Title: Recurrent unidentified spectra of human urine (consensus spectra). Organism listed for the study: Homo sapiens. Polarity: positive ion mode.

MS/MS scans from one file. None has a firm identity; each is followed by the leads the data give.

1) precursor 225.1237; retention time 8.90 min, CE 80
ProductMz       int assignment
  53.0386        10   C4H5+
  55.0544        45   C4H7+
  56.0496        61  C3H6N+
  56.9650        98
  57.9347        20
  58.9327        16
  68.0495        11  C4H6N+
  79.0541        15   C6H7+
  84.0446       100 C4H6NO+
  84.9599        42
  91.0541        19   C7H7+
  95.0493        32  C6H7O+
 116.9663        47
 143.0476        10
Call: Ion C11H17N2O3+, likely [M+H]+ of C11H16N2O3; structure open. Estimated probability 0.72.
Candidates for C11H16N2O3 [M+H]+, with the chance of each: Talbutal, C=CCC1(C(C)CC)C(=O)NC(=O)NC1=O: 0.12; 6-cyclohex-3-enyl-5-nitropiperidin-2-one, O=C1CCC([N+](=O)[O-])C(C2CC=CCC2)N1: 0.05; Vinylbital, C=CC1(C(C)CCC)C(=O)NC(=O)NC1=O: 0.04; not listed: 0.79

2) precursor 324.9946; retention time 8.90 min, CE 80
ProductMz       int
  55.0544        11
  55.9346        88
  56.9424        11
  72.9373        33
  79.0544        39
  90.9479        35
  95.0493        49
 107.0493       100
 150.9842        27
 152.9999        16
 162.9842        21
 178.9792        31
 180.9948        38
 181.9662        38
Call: Fragments with one fitting formula: 107.0493 C7H7O+, 95.0493 C6H7O+, 79.0544 C6H7+, 55.0544 C4H7+.

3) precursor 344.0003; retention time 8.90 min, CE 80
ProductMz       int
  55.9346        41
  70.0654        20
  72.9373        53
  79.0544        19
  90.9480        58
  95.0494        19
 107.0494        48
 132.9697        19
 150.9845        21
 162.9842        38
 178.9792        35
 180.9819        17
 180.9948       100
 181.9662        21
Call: Fragments with one fitting formula: 107.0494 C7H7O+, 95.0494 C6H7O+, 79.0544 C6H7+, 70.0654 C4H8N+. Often a marker: 70.0654 (proline immonium); isomers are possible.

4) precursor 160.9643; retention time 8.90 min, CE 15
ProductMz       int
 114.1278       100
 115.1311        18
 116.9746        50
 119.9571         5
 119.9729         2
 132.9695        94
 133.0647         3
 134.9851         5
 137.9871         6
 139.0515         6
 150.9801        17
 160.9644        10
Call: Likely inorganic or metal-containing ion. Estimated probability 0.80.

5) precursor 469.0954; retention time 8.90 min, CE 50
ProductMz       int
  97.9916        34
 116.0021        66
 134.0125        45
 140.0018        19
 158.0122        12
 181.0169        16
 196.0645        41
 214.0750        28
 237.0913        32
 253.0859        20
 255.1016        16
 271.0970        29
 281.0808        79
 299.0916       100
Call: No confident match or formula.

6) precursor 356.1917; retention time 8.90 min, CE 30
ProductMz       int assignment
  59.0491         6  C3H7O+
  87.0440        12 C4H7O2+
 103.0392       100 C4H7O3+
 103.0755        17 C5H11O2+
 147.0653        11 C6H11O4+
 151.0388        20 C8H7O3+
 152.0422        13
 153.0433         7
 163.0963         6 C7H15O4+
 180.1017         9 C10H14NO2+
 191.0913         5 C8H15O5+
 222.0212         7
 265.1282         5 C11H21O7+ loss of C3H9NO2
 298.0955        20
Call: Tentatively CCOC(=O)COCCOCCOCCOCCOCC(=O)O (C14H26O9, [M+NH4]+). Likely class: Carboxylic acids and derivatives. This scan alone may not settle the call. Estimated probability 0.64.
Candidates for C14H26O9 [M+NH4]+, with the chance of each: CCOC(=O)COCCOCCOCCOCCOCC(=O)O: 0.64; not listed: 0.36

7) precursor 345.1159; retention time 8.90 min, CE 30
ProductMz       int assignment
 135.0555        13
 136.0757         7
 152.0706         4
 169.0836       100 C7H14NaO3+
 178.2254         4
 181.0122         4
 182.0113        14
 197.0090         4
 198.0215         6
 199.0209        12 C6H8NaO6+
 212.0376        12
 224.0204         4
 240.0143         4
 313.1063         7
Call: Ion C13H22NaO9+, likely [M+Na]+ of C13H22O9; structure open. This scan alone may not settle the call. Estimated probability 0.90.

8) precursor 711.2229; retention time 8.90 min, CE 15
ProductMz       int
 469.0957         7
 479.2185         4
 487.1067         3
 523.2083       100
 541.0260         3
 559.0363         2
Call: Ranked ion formulas (unconfirmed): C29H40N2NaO17+ 0.10.

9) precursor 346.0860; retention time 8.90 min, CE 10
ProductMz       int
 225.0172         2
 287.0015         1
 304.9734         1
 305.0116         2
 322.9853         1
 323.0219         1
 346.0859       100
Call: The ion is C16H16N3O4S+. This scan alone may not settle the call.

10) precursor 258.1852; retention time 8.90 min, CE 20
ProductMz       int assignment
 194.9740         1
 201.1272         1 C14H17O+ loss of C3H7N
 258.1853       100 precursor
Call: The ion is C17H24NO+. This scan alone may not settle the call. Estimated probability 0.94.

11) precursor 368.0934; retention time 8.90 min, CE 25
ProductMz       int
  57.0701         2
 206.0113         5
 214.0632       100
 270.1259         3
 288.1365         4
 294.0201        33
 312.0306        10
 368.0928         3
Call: Ranked ion formulas (unconfirmed): C17H20Cl2N3O2+ 0.37. Mass differences fit C4H8 to 312.0306.

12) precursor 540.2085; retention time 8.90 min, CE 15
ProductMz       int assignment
 196.1335         3 C11H18NO2+
 335.0268         1 C14H9NO9+•
 352.0895         1
 364.1756         6 C19H26NO6+
 452.2035         1
 540.2084       100 precursor
Call: Ion C25H34NO12+, likely [M+H]+ of C25H33NO12; structure open. Estimated probability 0.73.

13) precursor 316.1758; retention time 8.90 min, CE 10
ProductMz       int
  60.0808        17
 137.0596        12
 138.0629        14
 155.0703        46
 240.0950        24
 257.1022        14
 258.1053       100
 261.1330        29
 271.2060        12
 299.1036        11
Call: Ion formula probably C15H26NO6+. Some main peaks are unassigned, so the spectrum may be mixed.

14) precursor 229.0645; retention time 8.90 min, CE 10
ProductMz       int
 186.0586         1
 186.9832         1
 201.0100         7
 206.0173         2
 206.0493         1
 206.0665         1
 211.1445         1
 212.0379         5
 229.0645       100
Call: Mass differences fit NH3 to 212.0379, HNCO to 186.0586.

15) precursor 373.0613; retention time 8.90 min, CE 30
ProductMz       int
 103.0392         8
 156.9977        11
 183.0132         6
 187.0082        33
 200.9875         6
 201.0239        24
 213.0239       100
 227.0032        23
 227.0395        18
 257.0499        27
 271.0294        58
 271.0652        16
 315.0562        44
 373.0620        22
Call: Mass differences fit C6H10O4 to 227.0032. Fragments with one fitting formula: 103.0392 C4H7O3+.

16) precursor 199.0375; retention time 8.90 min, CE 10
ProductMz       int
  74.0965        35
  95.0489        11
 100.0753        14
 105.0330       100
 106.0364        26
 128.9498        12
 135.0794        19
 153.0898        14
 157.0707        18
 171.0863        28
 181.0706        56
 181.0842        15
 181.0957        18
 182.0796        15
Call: Fragments with one fitting formula: 95.0489 C6H7O+.

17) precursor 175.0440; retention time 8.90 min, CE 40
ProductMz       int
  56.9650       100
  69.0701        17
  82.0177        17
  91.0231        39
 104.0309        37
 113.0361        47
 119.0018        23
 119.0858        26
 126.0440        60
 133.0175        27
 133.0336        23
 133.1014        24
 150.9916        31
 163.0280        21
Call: Mass differences fit C2H2O to 133.0336. Fragments with one fitting formula: 69.0701 C5H9+.

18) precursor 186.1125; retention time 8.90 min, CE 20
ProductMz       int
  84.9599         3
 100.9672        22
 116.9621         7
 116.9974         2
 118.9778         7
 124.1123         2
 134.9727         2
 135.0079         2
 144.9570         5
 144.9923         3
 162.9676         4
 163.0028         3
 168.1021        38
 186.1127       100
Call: Ion C9H16NO3+, likely [M+H]+ of C9H15NO3; structure open.

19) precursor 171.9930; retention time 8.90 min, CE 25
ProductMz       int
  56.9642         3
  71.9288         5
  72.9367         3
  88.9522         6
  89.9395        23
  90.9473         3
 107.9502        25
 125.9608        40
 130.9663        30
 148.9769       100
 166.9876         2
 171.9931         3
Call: Likely inorganic or metal-containing ion. Estimated probability 0.80.

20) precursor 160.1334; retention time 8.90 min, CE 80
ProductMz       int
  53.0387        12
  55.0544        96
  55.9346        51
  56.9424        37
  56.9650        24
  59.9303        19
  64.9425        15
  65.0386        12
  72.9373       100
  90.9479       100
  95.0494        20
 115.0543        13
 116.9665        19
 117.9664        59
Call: The ion is C8H18NO2+. Some main peaks are unassigned, so the spectrum may be mixed.

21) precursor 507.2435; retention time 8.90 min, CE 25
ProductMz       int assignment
 248.0901         3
 265.1163       100 C11H18N2NaO4+
 275.0474         5
 293.0567         5
 302.9738         3
 306.1667         2
 307.1504         4
 319.0356        46
 320.0384         3
 337.0460         3
 427.0871         3
Call: Ion formula probably C22H36N4NaO8+. This scan alone may not settle the call. Estimated probability 0.78.

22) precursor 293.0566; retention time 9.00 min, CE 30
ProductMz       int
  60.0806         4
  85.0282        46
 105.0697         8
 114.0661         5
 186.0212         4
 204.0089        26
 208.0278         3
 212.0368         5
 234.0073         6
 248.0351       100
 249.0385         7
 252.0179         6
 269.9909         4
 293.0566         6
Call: Mass differences fit CH3NO to 248.0351. Fragments with one fitting formula: 105.0697 C8H9+, 85.0282 C4H5O2+. Often a marker: 85.0282 (the acylcarnitine marker); isomers are possible.

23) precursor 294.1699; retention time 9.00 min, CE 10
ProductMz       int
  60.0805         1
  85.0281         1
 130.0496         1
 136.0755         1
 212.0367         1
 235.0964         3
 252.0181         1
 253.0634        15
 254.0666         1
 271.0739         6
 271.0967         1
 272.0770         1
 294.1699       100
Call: Mass differences fit C3H9N to 235.0964. Fragments with one fitting formula: 130.0496 C5H8NO3+, 85.0281 C4H5O2+.

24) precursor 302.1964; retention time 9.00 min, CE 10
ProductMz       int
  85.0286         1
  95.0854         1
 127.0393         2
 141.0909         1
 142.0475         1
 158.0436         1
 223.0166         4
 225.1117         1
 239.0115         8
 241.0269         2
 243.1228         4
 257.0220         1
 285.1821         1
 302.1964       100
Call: Mass differences fit C3H9N to 243.1228. Fragments with one fitting formula: 141.0909 C8H13O2+, 127.0393 C6H7O3+, 95.0854 C7H11+, 85.0286 C4H5O2+.

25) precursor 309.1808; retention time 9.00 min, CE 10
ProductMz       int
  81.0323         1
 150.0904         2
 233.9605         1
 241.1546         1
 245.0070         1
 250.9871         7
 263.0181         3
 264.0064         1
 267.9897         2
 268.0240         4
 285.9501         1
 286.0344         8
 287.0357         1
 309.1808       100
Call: The ion is C16H25N2O4+. This scan alone may not settle the call.

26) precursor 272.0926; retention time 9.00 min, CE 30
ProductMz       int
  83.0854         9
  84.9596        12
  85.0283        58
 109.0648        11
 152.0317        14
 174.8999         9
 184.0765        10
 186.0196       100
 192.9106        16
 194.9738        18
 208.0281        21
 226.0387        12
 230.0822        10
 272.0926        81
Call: Fragments with one fitting formula: 109.0648 C7H9O+, 85.0283 C4H5O2+.

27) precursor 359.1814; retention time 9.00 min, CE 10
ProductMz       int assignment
 110.8647         1
 148.8697         1
 165.0909         4 C10H13O2+
 183.0649         1 C9H11O4+
 183.1014         7 C10H15O3+
 183.1126         3 C9H15N2O2+
 183.1494        16 C10H19N2O+
 260.9886         1
 315.0517         4
 318.0203         2
 318.9856         2
 336.9326         1
 341.1205         2
 359.1816       100 precursor
Call: Ion formula probably C16H27N2O7+. Estimated probability 0.62.
Candidates for C16H26N2O7 [M+H]+, with the chance of each: CC12CN3CN(C1)CC(C)(C3)C2OC1OC(C(=O)O)C(O)C(O)C1O (in silico): 0.11; not listed: 0.89

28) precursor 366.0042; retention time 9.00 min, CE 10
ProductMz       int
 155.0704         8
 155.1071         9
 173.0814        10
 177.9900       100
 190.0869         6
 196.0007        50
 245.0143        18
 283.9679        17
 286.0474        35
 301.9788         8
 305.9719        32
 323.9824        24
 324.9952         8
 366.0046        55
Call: Mass differences fit SO3 to 286.0474. Fragments with one fitting formula: 155.1071 C9H15O2+, 155.0704 C8H11O3+.

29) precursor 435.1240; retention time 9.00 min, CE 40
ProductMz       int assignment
 124.0372         2
 136.0620         8 C5H6N5+ protonated adenine
 142.0477        49 C4H9NNaO3+
 158.0439       100 C5H5N5Na+
 162.0413         2
 168.0270         7 C5H7NNaO4+
 184.0232         5
 290.0863        16 C10H13N5NaO4+
 316.0654         3
Call: [M+Na]+ of C15H20N6O8, probably N6-Threonylcarbamoyladenosine, CC(O)C(NC(=O)Nc1ncnc2c1ncn2C1OC(CO)C(O)C1O)C(=O)O. Likely class: Purine nucleosides. Estimated probability 0.78.
Candidates for C15H20N6O8 [M+Na]+, with the chance of each: N6-Threonylcarbamoyladenosine, CC(O)C(NC(=O)Nc1ncnc2c1ncn2C1OC(CO)C(O)C1O)C(=O)O: 0.78; not listed: 0.22
